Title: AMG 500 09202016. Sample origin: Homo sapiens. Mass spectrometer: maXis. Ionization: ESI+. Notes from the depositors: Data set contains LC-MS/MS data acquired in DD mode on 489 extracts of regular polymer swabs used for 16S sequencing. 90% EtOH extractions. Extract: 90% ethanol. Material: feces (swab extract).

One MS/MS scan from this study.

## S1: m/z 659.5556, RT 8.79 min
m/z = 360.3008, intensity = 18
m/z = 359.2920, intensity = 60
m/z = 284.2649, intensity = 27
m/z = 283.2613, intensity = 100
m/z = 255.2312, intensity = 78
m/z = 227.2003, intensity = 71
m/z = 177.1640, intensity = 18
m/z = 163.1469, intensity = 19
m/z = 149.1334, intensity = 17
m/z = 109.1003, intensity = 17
Ion formula probably C42H75O5+. This scan alone may not settle the call.
Assigned peaks: m/z 109.1003 C8H13+; m/z 163.1469 C12H19+; m/z 177.1640 C13H21+; m/z 227.2003 C14H27O2+; m/z 255.2312 C16H31O2+; m/z 283.2613 C18H35O2+; m/z 359.2920 C24H39O2+; m/z 360.3008 C24H40O2+•
